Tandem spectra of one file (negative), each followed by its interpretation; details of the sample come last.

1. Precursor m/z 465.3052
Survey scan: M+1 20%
92.0881/117; 96.9599/1000 <HO4S->; 116.9285/153; 163.8298/37; 331.8796/34; 406.0363/46; 465.3061/338 <C27H45O4S- precursor>
Interpretation: [M-H]- of C27H46O4S; best candidate, uncertain: cholesterol sulfate, CC(C)CCCC(C)C1CCC2C3CC=C4CC(OS(=O)(=O)O)CCC4(C)C3CCC12C. Confidence 0.53. Observed at 852 s. CE 40.
Ranked candidates for C27H46O4S [M-H]-: cholesterol sulfate, CC(C)CCCC(C)C1CCC2C3CC=C4CC(OS(=O)(=O)O)CCC4(C)C3CCC12C, p=53% | none of these, p=47%

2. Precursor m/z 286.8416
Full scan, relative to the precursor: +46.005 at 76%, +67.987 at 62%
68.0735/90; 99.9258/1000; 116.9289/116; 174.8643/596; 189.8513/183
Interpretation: Likely inorganic or metal-containing ion. Confidence 0.80. Observed at 857 s. CE 40.

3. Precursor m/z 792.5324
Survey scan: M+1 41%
175.2045/139; 226.0275/140; 255.2332/284 <C16H31O2->; 279.2340/1000 <C18H31O2->; 498.9966/178; 504.5635/157; 551.6763/158; 697.8971/156
Interpretation: Tentatively the lipid PC 34:2 (C42H80NO8P, [M+Cl]-). A better scan would help confirm this. Confidence 0.53. Observed at 865 s. CE 40.

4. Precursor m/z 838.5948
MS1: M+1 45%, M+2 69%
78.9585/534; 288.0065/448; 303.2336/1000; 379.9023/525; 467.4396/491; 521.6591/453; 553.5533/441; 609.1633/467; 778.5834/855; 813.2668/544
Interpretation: Ion formula probably C47H85NO9P-. A better scan would help confirm this. Observed at 872 s. CE 40.

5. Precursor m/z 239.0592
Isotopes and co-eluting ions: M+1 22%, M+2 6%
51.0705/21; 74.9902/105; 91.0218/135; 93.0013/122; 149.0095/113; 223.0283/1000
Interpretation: Losses from the precursor: C6H10O4 to 93.0013. Tentative formulas, best first: C8H15O6S-, score 0.76. If C8H15O6S-: assigned ions: 223.0283 C7H11O6S-, 149.0095 C4H5O6-, 93.0013 C2H5O2S-, 91.0218 C3H7OS-, 74.9902 C2H3OS-. Observed at 882 s. CE 40.

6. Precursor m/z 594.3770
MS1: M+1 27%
78.9586/407 <O3P->; 88.0143/79; 137.0944/92; 184.1366/99; 220.0078/107; 222.9618/90; 309.2809/1000 <C20H37O2->; 310.1128/98; 527.3824/112; 534.3608/212
Interpretation: Ion formula probably C29H57NO9P-. Confidence 0.72. Observed at 887 s. CE 40.

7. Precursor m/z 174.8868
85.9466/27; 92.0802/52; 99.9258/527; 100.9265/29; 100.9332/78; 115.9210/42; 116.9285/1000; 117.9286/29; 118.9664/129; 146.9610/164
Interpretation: Likely inorganic or metal-containing ion. Confidence 0.80. The spectrum may be mixed. Observed at 893 s. CE 40.

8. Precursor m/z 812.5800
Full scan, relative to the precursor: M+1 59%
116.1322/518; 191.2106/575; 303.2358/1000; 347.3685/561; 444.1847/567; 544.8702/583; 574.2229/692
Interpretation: Composition C45H83NO9P-; not identified further. A better scan would help confirm this. Much of the strong signal is not assigned to this ion. Observed at 894 s. CE 40.

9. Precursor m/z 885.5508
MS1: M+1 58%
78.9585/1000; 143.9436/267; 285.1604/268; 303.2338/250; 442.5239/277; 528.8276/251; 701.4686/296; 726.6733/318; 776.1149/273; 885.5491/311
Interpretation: Ion formula probably C47H82O13P-. A better scan would help confirm this. Observed at 900 s. CE 40.

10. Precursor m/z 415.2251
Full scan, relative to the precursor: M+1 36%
127.3734/65; 152.9963/277 <C3H6O5P->; 224.4212/63; 279.2339/1000 <C18H31O2- (loss of C3H5O4P)>; 325.5831/86; 353.4976/75; 415.2267/113 <C21H36O6P- precursor>
Interpretation: Tentatively CPA(18:2(9Z,12Z)/0:0), CCCCCC=CCC=CCCCCCCCC(=O)OCC1COP(=O)(O)O1 or a related isomer (C21H37O6P, [M-H]-). Confidence 0.69. Observed at 904 s. CE 40.
Ranked candidates for C21H37O6P [M-H]-: CPA(18:2(9Z,12Z)/0:0), CCCCCC=CCC=CCCCCCCCC(=O)OCC1COP(=O)(O)O1, p=69% | none of these, p=31%

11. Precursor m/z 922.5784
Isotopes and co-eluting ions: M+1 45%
92.0811/358; 112.9856/1000 <C2H2NaO4->; 116.0515/185 <C8H6N->; 119.9312/189; 377.4085/194; 705.7883/210
Interpretation: Ion formula probably C48H86NNaO12P-. This ion alone may not settle the call. Confidence 0.66. Observed at 915 s. CE 40.

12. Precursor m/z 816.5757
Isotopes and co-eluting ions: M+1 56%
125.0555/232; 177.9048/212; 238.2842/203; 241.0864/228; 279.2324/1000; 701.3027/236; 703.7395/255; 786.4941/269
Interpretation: Ion formula probably C44H83NO10P-. Observed at 920 s. CE 40.

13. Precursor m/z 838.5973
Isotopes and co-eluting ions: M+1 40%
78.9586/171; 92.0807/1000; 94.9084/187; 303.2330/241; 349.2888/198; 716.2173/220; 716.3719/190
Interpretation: Ion formula probably C47H85NO9P-. A better scan would help confirm this. Much of the strong signal is not assigned to this ion. Observed at 927 s. CE 40.

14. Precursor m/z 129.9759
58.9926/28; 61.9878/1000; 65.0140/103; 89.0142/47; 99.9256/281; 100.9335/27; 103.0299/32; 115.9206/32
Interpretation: Likely inorganic or metal-containing ion. Confidence 0.80. The spectrum may be mixed. Observed at 936 s. CE 40.

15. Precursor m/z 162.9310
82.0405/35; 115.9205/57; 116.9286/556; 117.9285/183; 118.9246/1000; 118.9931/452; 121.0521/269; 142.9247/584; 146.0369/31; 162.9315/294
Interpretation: Likely inorganic or metal-containing ion. Confidence 0.80. Observed at 943 s. CE 40.

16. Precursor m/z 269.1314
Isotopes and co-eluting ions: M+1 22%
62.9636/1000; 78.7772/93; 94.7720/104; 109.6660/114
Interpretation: Ion formula probably C14H22O3P-. A better scan would help confirm this. Confidence 0.74. Observed at 952 s. CE 40.

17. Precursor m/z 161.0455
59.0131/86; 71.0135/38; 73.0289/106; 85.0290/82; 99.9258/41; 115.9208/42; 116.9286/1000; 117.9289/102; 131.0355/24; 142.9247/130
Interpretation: Likely inorganic or metal-containing ion. Confidence 0.80. The spectrum may be mixed. Observed at 958 s. CE 40.

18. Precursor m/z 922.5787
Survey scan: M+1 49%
77.9719/124; 112.9860/1000 <C2H2NaO4->; 115.1411/122; 126.8443/125; 151.9443/135; 325.8170/129; 407.4100/135; 457.9760/136; 525.4644/149 <C34H62NaO2->; 787.5824/196
Interpretation: Ion formula probably C48H86NNaO12P-. This ion alone may not settle the call. Confidence 0.71. Observed at 973 s. CE 40.

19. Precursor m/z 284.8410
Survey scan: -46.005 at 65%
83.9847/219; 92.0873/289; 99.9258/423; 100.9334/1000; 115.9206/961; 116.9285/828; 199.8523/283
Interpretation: Likely inorganic or metal-containing ion. Confidence 0.65. Observed at 974 s. CE 40.

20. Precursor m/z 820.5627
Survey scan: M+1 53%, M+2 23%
71.0360/138; 116.9285/259; 275.9585/161; 279.2343/1000; 283.2651/361 <C18H35O2->; 507.6512/185; 770.5617/204
Interpretation: Tentatively the lipid PC 36:2 (C44H84NO8P, [M+Cl]-). Confidence 0.64. Observed at 983 s. CE 40.

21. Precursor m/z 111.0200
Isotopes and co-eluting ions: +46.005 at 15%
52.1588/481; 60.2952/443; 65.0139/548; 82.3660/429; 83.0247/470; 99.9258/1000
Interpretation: Composition C4H3N2O2-; not identified further. Much of the strong signal is not assigned to this ion. Observed at 1031 s. CE 40.

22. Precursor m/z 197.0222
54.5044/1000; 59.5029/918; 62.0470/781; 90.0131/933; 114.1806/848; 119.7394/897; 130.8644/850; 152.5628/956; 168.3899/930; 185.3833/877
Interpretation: Ion formula probably C6H10ClO5-. This ion alone may not settle the call. Much of the strong signal is not assigned to this ion. The spectrum may be mixed. Observed at 1038 s. CE 40.

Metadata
Organism or sample type: Canis lupus familiaris
Instrument: Thermo Q Exactive Orbitrap
Study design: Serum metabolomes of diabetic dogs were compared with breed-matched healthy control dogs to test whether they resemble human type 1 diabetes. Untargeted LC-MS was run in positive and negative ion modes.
Material: serum
Sample: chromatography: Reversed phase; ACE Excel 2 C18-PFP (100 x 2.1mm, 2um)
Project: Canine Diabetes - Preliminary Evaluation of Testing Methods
